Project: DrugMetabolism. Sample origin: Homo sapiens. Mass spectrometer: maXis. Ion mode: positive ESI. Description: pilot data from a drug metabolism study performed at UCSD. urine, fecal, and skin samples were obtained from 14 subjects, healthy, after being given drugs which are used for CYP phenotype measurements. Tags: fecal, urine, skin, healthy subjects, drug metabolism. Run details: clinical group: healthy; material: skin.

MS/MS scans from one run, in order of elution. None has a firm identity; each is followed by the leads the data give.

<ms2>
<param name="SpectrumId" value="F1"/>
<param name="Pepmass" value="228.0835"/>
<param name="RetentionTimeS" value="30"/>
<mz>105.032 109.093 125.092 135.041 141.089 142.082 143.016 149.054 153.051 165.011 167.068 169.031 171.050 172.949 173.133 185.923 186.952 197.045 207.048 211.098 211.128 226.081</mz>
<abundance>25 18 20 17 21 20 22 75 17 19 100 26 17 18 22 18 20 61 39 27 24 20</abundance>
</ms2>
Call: Neutral losses: C2H5NO2 to 153.051, C3H2O3 to 142.082.

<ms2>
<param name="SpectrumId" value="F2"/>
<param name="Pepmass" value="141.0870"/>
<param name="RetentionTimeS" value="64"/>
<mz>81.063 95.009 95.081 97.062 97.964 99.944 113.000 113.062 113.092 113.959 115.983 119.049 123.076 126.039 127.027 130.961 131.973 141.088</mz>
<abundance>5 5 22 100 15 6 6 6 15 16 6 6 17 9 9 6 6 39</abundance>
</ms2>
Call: Ion formula probably C6H14NaO2+. A better scan would help confirm this.
Assigned peaks: 141.088 C6H14NaO2+ precursor; 123.076 C6H12NaO+; 97.062 C4H10NaO+
Ranked candidates for C6H14O2 [M+Na]+: 2-Butoxyethanol, CCCCOCCO, p=0.13; something else, p=0.87

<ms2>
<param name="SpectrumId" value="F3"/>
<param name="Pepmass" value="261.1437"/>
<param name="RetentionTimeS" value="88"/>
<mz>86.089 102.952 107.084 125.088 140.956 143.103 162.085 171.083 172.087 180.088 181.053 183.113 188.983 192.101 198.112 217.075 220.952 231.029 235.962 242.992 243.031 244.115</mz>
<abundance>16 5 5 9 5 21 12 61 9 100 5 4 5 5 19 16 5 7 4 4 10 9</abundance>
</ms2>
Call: Composition C11H21N2O5+; not identified further. A better scan would help confirm this.

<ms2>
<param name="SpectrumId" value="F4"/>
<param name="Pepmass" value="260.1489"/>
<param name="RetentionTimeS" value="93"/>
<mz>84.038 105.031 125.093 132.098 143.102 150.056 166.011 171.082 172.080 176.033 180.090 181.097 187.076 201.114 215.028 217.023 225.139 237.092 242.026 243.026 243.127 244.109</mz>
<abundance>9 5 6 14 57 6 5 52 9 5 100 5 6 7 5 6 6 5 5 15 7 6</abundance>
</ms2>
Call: Ion formula probably C12H22NO5+. This spectrum alone may not be enough to confirm it. Some main peaks are unassigned, so the spectrum may be mixed.

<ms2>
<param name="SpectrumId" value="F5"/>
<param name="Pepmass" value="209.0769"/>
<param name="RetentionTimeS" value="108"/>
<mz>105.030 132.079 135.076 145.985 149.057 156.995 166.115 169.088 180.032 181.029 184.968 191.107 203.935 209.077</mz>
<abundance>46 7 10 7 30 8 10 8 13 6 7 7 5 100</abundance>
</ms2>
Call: Ion formula probably C9H14NaO4+. A better scan would help confirm this.
Assigned peaks: 209.077 C9H14NaO4+ precursor; 149.057 C7H10NaO2+; 135.076 C7H12NaO+; 105.030 C5H6NaO+

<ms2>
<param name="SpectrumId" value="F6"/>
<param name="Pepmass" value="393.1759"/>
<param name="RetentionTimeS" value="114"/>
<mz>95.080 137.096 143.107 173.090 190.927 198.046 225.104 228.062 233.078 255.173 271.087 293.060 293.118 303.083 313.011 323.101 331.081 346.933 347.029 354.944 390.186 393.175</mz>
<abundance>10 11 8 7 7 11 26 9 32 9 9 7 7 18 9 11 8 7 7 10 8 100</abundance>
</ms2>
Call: Tentative formulas, best first: C21H24F3N2O2+, score 0.14.

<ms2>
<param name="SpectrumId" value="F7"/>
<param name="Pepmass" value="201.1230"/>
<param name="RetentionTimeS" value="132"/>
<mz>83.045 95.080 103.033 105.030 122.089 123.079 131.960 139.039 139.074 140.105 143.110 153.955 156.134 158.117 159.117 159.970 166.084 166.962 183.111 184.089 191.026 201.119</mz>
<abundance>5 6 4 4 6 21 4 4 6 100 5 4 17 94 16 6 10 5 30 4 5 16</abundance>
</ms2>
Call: Likely formula C9H16N2O3 ([M+H]+, ion C9H17N2O3+).
Assigned peaks: 183.111 C9H15N2O2+; 166.084 C9H12NO2+; 158.117 C8H16NO2+; 140.105 C8H14NO+; 139.074 C8H11O2+; 123.079 C8H11O+; 105.030 C2H5N2O3+

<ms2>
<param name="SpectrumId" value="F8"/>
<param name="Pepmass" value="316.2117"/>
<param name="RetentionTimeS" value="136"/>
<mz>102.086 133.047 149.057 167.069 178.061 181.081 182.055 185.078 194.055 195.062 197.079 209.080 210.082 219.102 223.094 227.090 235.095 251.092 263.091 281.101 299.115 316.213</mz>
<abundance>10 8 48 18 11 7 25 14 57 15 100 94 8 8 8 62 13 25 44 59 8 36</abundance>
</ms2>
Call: Ion formula probably C16H30NO5+. A better scan would help confirm this. Some main peaks are unassigned, so the spectrum may be mixed.

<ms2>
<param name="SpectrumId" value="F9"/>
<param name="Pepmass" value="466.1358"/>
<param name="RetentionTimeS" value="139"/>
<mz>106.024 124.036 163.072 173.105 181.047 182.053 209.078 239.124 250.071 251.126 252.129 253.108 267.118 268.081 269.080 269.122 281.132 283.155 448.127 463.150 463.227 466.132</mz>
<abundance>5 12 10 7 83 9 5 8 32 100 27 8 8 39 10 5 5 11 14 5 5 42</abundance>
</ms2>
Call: Neutral losses: H2O to 448.127. Tentative formulas, best first: C21H25ClN3O7+, score 0.09.

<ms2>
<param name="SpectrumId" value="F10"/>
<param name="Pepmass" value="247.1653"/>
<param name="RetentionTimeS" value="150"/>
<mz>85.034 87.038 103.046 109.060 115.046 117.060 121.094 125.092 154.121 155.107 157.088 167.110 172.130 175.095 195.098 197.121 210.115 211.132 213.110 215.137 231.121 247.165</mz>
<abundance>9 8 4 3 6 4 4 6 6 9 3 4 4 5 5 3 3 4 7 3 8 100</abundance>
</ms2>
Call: Neutral losses: CH4O to 215.137.

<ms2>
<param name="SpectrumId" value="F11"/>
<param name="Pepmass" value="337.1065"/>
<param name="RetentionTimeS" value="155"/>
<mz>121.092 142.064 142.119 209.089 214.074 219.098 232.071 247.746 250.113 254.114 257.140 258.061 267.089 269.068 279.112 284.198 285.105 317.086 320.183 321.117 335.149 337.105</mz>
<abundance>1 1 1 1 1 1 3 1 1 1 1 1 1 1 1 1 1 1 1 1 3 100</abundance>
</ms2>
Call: Neutral losses: HPO3 to 257.140.

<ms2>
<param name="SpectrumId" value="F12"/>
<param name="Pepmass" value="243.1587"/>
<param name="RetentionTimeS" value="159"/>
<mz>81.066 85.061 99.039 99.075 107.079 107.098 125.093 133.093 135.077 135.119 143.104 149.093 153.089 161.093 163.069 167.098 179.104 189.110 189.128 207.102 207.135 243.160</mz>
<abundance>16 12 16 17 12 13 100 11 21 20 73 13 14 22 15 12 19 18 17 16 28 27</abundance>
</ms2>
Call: Composition C13H23O4+; not identified further. A better scan would help confirm this. Some main peaks are unassigned, so the spectrum may be mixed.

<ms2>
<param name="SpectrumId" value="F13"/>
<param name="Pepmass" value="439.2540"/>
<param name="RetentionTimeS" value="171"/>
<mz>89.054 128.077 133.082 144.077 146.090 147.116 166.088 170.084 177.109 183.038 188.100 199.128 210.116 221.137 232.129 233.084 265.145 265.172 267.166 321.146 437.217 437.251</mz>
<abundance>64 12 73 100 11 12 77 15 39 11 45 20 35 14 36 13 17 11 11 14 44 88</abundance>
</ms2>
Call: By mass alone: 146.090 C5H12N3O2+.

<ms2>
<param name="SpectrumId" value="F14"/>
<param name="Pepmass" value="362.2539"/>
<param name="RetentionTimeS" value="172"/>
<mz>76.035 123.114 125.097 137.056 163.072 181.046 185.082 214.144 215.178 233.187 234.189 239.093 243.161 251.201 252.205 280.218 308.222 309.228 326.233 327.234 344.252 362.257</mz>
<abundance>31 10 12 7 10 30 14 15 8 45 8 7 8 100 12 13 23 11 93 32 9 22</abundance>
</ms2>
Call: Likely formula C18H35NO6 ([M+H]+, ion C18H36NO6+). Likely class: Carboxylic acids and derivatives. A better scan would help confirm this.
Assigned peaks: 326.233 C18H32NO4+; 308.222 C18H30NO3+; 251.201 C16H27O2+; 233.187 C16H25O+; 215.178 C16H23+; 214.144 C11H20NO3+; 125.097 C8H13O+
Ranked candidates for C18H35NO6 [M+H]+: O=C(O)CNC(=O)CCCCCCCC(O)C(O)CCCCCCO (in silico), p=0.15; something else, p=0.85

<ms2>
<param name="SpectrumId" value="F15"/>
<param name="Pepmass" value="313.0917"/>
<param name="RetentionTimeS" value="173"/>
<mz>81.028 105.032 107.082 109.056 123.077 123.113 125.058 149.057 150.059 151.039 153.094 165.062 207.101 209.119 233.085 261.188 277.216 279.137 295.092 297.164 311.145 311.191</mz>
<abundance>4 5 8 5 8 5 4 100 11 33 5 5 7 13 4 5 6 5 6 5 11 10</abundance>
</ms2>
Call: Ion formula probably C14H17O8+. This spectrum alone may not be enough to confirm it. Some main peaks are unassigned, so the spectrum may be mixed.

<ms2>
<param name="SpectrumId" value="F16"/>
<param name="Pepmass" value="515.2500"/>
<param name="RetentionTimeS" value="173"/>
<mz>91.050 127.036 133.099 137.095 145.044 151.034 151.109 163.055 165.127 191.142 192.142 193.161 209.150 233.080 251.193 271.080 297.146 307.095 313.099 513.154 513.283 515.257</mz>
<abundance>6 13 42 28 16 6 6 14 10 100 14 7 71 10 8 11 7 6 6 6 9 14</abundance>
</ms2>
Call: Likely formula C25H38O11 ([M+H]+, ion C25H39O11+). Likely class: Fatty Acyls.
Assigned peaks: 271.080 C12H15O7+; 233.080 C13H13O4+; 191.142 C13H19O+; 165.127 C11H17O+; 163.055 C13H7+; 137.095 C9H13O+

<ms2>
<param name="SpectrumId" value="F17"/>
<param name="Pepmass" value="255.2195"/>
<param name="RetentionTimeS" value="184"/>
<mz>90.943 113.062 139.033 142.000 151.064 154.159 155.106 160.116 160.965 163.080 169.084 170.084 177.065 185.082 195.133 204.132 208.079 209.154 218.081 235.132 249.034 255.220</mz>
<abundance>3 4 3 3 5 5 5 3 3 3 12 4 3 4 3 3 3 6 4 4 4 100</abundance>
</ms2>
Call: By mass alone: 154.159 C10H20N+.

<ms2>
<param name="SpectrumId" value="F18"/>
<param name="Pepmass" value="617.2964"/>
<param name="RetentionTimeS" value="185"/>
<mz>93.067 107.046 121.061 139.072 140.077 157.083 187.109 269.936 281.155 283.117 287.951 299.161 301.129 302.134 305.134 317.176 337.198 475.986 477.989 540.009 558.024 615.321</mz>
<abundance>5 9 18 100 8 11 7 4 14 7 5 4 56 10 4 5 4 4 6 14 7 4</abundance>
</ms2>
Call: Ion formula probably C33H45O11+. A better scan would help confirm this. Some main peaks are unassigned, so the spectrum may be mixed.

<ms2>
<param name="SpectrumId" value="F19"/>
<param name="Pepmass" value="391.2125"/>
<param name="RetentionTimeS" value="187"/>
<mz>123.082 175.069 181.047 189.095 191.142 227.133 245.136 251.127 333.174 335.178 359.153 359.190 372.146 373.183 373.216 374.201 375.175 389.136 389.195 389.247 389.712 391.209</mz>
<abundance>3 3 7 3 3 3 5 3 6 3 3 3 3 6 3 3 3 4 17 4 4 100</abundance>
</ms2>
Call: Ion formula probably C20H32NaO6+. A better scan would help confirm this.

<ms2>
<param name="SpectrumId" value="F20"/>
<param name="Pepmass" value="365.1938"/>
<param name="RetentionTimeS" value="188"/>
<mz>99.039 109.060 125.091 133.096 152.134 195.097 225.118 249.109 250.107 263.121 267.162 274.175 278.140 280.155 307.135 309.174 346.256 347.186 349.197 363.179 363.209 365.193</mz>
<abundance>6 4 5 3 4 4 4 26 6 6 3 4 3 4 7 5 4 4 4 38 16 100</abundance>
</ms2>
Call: Ion formula probably C20H29O6+. A better scan would help confirm this.

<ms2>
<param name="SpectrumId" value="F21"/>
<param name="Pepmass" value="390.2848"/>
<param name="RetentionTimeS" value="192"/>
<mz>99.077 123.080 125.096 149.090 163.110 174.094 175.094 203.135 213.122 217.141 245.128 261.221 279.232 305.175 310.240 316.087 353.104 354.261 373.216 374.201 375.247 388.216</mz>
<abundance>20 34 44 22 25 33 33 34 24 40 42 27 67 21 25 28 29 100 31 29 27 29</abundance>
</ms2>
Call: Neutral losses: 2 H2O to 354.261. Tentative formulas, best first: C20H40NO6+, score 0.35.

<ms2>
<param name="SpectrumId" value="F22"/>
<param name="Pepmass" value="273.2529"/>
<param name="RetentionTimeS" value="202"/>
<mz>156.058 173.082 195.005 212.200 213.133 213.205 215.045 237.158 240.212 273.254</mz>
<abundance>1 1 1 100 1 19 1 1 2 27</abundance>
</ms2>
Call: Ion formula probably C15H33N2O2+. A better scan would help confirm this.
Assigned peaks: 273.254 C15H33N2O2+ precursor; 212.200 C13H26NO+
